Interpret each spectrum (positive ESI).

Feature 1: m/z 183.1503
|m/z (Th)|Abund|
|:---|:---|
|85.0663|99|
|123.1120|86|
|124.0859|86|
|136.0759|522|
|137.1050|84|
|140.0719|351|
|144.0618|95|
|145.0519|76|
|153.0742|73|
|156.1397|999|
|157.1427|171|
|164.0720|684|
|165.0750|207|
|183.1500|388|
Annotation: Best ion formula, uncertain: C10H19N2O+. This scan alone may not settle the call. RT = 3.1 min

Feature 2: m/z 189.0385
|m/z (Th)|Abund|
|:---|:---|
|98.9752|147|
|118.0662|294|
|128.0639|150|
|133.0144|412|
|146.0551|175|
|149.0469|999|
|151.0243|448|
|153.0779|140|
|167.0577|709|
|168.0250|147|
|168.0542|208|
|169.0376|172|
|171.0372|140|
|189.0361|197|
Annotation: No confident match or formula. RT = 3.4 min

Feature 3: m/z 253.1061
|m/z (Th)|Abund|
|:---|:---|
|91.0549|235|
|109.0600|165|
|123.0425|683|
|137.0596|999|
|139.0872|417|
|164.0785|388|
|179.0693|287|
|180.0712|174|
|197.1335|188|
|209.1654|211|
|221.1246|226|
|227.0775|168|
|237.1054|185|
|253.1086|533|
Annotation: Fragments with one fitting formula: 91.0549 C7H7+. RT = 3.2 min

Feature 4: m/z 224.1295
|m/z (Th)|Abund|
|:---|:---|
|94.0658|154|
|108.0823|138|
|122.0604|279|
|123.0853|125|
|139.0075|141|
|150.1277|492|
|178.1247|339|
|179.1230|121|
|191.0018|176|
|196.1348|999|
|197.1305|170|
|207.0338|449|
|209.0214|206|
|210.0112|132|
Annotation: Ion formula C12H18NO3+; adduct and structure open. This scan alone may not settle the call. RT = 3.4 min

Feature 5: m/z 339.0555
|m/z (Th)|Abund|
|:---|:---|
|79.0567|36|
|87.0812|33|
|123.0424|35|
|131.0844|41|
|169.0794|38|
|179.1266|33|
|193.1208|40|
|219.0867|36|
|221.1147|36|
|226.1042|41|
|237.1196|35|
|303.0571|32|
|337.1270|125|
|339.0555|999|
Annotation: Fragments with one fitting formula: 87.0812 C5H11O+. RT = 3.4 min

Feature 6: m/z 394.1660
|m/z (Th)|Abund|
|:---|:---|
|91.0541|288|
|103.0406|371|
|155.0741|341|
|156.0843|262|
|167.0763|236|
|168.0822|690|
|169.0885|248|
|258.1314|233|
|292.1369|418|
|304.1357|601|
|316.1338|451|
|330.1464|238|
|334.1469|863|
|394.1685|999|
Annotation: Best ion formula, uncertain: C23H24NO5+. This scan alone may not settle the call. RT = 3.3 min

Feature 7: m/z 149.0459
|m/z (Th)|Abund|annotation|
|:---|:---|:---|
|75.0261|123|C3H7S+ loss of C3H6S|
|91.0558|110||
|100.0113|49||
|105.0713|85||
|107.0859|376||
|109.0654|55||
|115.0042|79||
|116.0056|83||
|119.0520|42||
|125.0692|49||
|133.0150|768|C5H9S2+ loss of CH4|
|133.0633|83||
|145.0760|51||
|149.0466|999|precursor|
Annotation: Best ion formula, uncertain: C6H13S2+. This scan alone may not settle the call. (p = 0.83). RT = 3.2 min.
Ranked candidates for C6H12S2 [M+H]+: Allyl propyl disulfide, C=CCSSCCC 0.20 | 1-Propenyl propyl disulfide, CC=CSSCCC 0.09 | something else 0.71

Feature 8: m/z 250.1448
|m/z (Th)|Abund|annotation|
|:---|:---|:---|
|85.0657|90|C5H9O+ loss of C9H11NO2|
|103.0558|67||
|120.0817|999|C8H10N+ loss of C6H10O3|
|121.0854|102||
|131.0453|21||
|160.1152|37||
|166.0879|846||
|167.0903|69||
|194.0905|24||
|205.1362|22||
|208.0397|19||
|209.0871|36||
|210.0960|25||
|250.1433|37|precursor|
Annotation: Ion formula C14H20NO3+; adduct and structure open. This scan alone may not settle the call. (p = 0.96). RT = 3.1 min

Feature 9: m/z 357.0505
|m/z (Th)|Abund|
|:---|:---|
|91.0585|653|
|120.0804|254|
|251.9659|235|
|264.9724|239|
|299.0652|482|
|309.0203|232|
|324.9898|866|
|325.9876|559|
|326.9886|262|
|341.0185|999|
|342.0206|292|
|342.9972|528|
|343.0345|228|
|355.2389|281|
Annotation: Fragments with one fitting formula: 120.0804 C8H10N+. RT = 3.4 min

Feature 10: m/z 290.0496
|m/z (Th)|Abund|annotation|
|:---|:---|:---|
|86.0992|131||
|160.0420|135||
|189.0004|181||
|193.9867|100||
|199.0189|115||
|210.0548|304|C13H8NO2+ loss of CH4O2S|
|211.0612|107||
|216.0119|574|C11H6NO2S+ loss of C3H6O2|
|227.0182|241||
|244.0425|999|C13H10NO2S+ loss of CH2O2|
|245.0454|123||
|246.0584|111|C13H12NO2S+ loss of CO2|
|288.0694|109||
|290.0494|830|precursor|
Annotation: Best ion formula, uncertain: C14H12NO4S+. This scan alone may not settle the call. (p = 0.84). RT = 3.2 min

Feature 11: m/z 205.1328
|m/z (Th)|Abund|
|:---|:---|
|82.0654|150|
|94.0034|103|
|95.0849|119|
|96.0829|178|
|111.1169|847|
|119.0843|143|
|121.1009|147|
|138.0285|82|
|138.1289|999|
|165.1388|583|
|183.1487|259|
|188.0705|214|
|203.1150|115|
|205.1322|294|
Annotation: Tentative formulas, best first: C12H17N2O+ (score 0.55, explains 48%). The first would be C12H16N2O as [M+H]+. Under C12H17N2O+: peaks explained: 138.1289 C9H16N+, 121.1009 C9H13+, 111.1169 C8H15+, 95.0849 C7H11+, 82.0654 C5H8N+. RT = 3.4 min

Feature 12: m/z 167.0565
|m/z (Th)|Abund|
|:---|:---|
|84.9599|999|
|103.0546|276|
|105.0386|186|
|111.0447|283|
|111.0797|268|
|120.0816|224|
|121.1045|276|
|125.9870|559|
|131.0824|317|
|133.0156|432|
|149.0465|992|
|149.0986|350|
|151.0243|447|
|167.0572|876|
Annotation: Losses from the precursor: H2O to 149.0465. Fragments with one fitting formula: 111.0447 C6H7O2+, 103.0546 C8H7+. RT = 3.3 min

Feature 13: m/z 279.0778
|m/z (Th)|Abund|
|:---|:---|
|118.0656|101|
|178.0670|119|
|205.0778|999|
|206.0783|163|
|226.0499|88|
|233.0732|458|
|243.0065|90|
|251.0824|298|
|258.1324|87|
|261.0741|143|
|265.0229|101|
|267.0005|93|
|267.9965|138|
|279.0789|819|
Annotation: Ion formula C16H11N2O3+; adduct and structure open. This scan alone may not settle the call. RT = 3.4 min

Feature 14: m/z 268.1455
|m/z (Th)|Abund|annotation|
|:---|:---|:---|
|86.0992|135||
|130.0679|67||
|136.0706|95||
|144.0820|401|C10H10N+ loss of C6H8N2O|
|154.0662|189|C11H8N+ loss of C5H10N2O|
|180.0829|67||
|194.0976|212|C14H12N+ loss of C2H6N2O|
|207.0923|75|C14H11N2+ loss of C2H7NO|
|219.1039|78||
|222.0903|80||
|223.1243|149|C15H15N2+ loss of CH3NO|
|251.1185|751|C16H15N2O+ loss of NH3|
|252.1198|211||
|268.1463|999|precursor|
Annotation: Ion C16H18N3O+, likely [M+H]+ of C16H17N3O; structure open. (p = 0.82). RT = 3.1 min.
Ranked candidates for C16H17N3O [M+H]+: NC(=O)C1=C2c3ccccc3CCN2CC12C=CCN2 0.15 | SMER 10, Nn1cnc2c(c1=O)C1(CCCC1)Cc1ccccc1-2 0.04 | something else 0.81

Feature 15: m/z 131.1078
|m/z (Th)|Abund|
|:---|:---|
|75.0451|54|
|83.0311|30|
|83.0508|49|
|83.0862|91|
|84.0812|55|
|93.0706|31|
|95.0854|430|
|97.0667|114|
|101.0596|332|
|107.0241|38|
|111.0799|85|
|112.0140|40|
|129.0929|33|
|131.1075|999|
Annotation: Losses from the precursor: C4H8 to 75.0451. Fragments with one fitting formula: 83.0862 C6H11+, 75.0451 C3H7O2+. RT = 3.2 min

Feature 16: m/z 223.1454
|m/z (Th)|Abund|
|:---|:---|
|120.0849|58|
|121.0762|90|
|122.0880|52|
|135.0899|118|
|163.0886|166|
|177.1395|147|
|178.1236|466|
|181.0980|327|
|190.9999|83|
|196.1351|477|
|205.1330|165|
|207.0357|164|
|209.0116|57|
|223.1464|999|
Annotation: Losses from the precursor: HCN to 196.1351, C3H6 to 181.0980, CH3NO to 178.1236, CH2O2 to 177.1395. Fragments with one fitting formula: 121.0762 C7H9N2+. RT = 3.1 min

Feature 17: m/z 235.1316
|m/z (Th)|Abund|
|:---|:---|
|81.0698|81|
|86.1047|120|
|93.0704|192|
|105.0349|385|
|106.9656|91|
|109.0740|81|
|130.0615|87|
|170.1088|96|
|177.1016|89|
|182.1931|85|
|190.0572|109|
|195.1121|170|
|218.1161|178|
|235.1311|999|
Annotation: Fragments with one fitting formula: 93.0704 C7H9+, 81.0698 C6H9+. RT = 3.1 min

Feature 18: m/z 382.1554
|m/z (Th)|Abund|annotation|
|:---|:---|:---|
|134.0470|206|C5H4N5+|
|137.0614|51||
|155.0720|45||
|165.0260|118||
|182.0504|767|C6H8N5S+|
|183.0538|84||
|184.0488|47||
|193.0816|39||
|194.0504|260|C7H8N5S+ loss of C9H16O4|
|195.0549|47||
|222.0602|46||
|250.1133|999|C11H16N5S+ loss of C5H8O4|
|251.1131|184|C11H15N4O3+ loss of C5H9NOS|
|382.1563|965|precursor|
Annotation: [M+H]+ of C16H23N5O4S, probably CSc1nc(NCC=C(C)C)c2ncn(C3OC(CO)C(O)C3O)c2n1. (p = 0.74). RT = 3.2 min.
Ranked candidates for C16H23N5O4S [M+H]+: CSc1nc(NCC=C(C)C)c2ncn(C3OC(CO)C(O)C3O)c2n1 0.74 | something else 0.26

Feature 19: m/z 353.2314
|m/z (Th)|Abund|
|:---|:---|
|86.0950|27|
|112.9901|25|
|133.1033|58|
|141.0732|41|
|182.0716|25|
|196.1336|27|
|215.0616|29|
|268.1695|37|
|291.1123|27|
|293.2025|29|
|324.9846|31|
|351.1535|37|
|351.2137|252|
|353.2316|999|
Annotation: No confident match or formula. RT = 3.3 min

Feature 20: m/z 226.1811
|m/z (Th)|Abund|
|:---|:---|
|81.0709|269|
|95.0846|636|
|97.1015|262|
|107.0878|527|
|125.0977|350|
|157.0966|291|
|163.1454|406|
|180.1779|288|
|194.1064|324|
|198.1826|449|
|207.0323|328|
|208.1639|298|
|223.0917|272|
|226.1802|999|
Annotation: Best ion formula, uncertain: C13H24NO2+. Some main peaks are unassigned, so the spectrum may be mixed. RT = 3.2 min

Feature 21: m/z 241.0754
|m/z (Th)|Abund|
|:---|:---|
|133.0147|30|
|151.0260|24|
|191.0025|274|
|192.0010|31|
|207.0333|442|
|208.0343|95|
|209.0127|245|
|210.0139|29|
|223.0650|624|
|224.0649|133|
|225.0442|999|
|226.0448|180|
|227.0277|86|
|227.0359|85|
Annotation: Likely siloxane background ion. (p = 0.95). RT = 3.5 min

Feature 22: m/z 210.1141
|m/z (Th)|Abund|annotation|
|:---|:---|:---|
|80.0498|535|C5H6N+ loss of C6H10O3|
|93.0703|171|C7H9+ loss of C4H7NO3|
|98.0603|128|C5H8NO+ loss of C6H8O2|
|108.0444|348|C6H6NO+ loss of C5H10O2|
|122.0630|130||
|136.1127|187|C9H14N+ loss of C2H2O3|
|149.0972|765|C10H13O+ loss of CH3NO2|
|150.0997|116||
|164.1093|602||
|166.1030|116||
|177.0889|108||
|181.0799|228||
|181.1270|296||
|182.1182|999|C10H16NO2+ loss of CO|
Annotation: Best ion formula, uncertain: C11H16NO3+. (p = 0.58). RT = 3.2 min

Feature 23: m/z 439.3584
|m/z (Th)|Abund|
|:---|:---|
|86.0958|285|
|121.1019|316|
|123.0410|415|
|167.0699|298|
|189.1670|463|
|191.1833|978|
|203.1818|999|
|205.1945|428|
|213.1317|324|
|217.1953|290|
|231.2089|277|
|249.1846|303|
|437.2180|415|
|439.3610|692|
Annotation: Fragments with one fitting formula: 121.1019 C9H13+, 86.0958 C5H12N+. RT = 3.4 min

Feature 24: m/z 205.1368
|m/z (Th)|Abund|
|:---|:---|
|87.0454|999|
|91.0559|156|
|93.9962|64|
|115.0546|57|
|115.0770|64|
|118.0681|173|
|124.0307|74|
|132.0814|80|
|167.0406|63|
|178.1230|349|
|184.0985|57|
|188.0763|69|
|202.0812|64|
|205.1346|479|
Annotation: Unknown. RT = 3.3 min

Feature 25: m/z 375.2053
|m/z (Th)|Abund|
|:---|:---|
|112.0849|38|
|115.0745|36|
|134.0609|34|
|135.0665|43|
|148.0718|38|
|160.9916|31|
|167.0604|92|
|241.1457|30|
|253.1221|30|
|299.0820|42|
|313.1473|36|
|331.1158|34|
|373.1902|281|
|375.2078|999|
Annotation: Best ion formula, uncertain: C22H28N2NaO2+. Another ion of the same compound would help confirm this. RT = 3.3 min

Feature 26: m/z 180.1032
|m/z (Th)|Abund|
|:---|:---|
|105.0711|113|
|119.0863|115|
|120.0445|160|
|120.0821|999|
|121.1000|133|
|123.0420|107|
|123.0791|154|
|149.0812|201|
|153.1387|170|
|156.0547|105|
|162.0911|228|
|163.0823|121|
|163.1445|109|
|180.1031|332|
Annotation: Best ion formula, uncertain: C10H14NO2+. RT = 3.3 min

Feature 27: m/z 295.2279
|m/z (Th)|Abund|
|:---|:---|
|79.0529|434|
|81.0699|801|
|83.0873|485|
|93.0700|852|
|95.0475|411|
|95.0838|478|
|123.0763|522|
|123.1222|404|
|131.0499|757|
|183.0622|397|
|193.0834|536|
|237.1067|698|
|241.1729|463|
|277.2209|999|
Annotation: Ion formula C18H31O3+; adduct and structure open. Some main peaks are unassigned, so the spectrum may be mixed. RT = 3.3 min

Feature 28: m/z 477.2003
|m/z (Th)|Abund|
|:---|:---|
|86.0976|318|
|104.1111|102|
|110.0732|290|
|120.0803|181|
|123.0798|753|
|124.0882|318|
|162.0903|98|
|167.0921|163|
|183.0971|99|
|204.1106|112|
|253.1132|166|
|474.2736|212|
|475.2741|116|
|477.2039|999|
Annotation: Fragments with one fitting formula: 120.0803 C8H10N+, 86.0976 C5H12N+. RT = 3.2 min

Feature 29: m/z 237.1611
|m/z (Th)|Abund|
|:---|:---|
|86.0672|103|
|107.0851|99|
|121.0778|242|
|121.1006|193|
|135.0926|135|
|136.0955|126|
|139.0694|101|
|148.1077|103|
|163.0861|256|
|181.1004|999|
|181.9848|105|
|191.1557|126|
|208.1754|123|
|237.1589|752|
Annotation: Best ion formula, uncertain: C13H21N2O2+. RT = 3.3 min

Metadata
Source: Eggerthella lenta
Mass spectrometer: maXis
Preparation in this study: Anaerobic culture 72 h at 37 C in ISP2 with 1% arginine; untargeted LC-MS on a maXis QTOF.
Sample metadata: method: maXis; setting: anaerobic, 37 C; medium: ISP2 with 1% arginine; strain: DSM2243DSMZ; time: 72 h
Dataset: UCSF E lenta cultures of 30 isolates
